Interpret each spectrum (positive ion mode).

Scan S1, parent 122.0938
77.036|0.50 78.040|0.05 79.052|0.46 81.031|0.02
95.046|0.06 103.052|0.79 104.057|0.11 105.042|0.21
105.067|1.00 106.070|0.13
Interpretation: Formula candidates: C3H12N3O2+, score 0.56. The first would be C3H11N3O2 as [M+H]+. Mass differences fit NH3 to 105.067, C2H7N to 77.036. Eluted at 44 s.

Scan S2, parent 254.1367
77.034|0.01 79.053|0.03 103.052|0.06 105.067|1.00
106.070|0.12 120.080|0.02 130.064|0.01 132.061|0.01
134.096|0.04 146.093|0.03 152.068|0.02 176.106|0.03
218.116|0.05 236.125|0.34(C11H19NNaO3+ (loss of H2O)) 237.129|0.06
Interpretation: A weak lead: CAR 4:0, C11H21NO4, [M+Na]+. This ion alone may not settle the call. Eluted at 56 s.

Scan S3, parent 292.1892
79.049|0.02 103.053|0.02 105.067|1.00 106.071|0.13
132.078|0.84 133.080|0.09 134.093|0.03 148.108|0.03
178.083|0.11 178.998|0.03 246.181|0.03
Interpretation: Formula candidates: C12H26N3O5+, score 0.17. Eluted at 252 s.

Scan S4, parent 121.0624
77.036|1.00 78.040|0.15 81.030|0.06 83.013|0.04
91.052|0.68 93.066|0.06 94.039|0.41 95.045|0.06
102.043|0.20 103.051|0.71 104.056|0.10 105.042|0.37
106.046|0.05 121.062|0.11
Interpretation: Formula candidates: C6H10NaO+, score 0.22. Mass differences fit H2O to 103.051, CH2O to 91.052. Eluted at 20 s.

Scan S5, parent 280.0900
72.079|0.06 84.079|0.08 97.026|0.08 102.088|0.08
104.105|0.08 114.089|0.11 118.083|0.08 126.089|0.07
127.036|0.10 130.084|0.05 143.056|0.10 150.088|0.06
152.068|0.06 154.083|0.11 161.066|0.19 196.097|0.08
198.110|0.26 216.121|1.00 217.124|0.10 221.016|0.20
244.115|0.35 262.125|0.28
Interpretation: Ion formula probably C8H20NNaO6P+. A better scan would help confirm this. Eluted at 15 s.

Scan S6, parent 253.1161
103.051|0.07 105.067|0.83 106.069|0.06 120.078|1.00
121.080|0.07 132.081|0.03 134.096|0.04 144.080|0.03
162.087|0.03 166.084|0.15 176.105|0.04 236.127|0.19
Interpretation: Formula candidates: C12H17N2O4+, score 0.08. Eluted at 51 s.

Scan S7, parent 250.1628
86.059|0.02 98.059|0.03 100.036|0.02 100.111|0.04(C6H14N+)
111.043|0.02 116.066|0.03 120.078|0.13 130.121|0.07(C7H16NO+)
140.069|0.02 142.119|0.05 143.054|0.03 154.120|0.03
158.079|0.07 161.065|0.03 168.133|0.02 170.115|0.11
172.131|0.08 176.089|0.36 196.131|0.03 214.141|0.18
232.152|1.00(C11H22NO4+ (loss of H2O)) 233.156|0.11
Interpretation: Ion formula probably C11H24NO5+. This ion alone may not settle the call. Eluted at 27 s.

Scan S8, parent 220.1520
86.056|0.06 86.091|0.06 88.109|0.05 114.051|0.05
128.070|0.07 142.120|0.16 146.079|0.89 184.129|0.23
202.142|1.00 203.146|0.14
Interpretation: Mass differences fit H2O to 202.142, 2 H2O to 184.129. Eluted at 34 s.

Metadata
Organism or sample type: Homo sapiens
MS platform: maXis
Sample metadata: material: vaginal swab; clinical group: pregnant; method: C18 RP-UHPLC, positive, Bruker maXis Impact; treatment: after probiotic supplement
Dataset: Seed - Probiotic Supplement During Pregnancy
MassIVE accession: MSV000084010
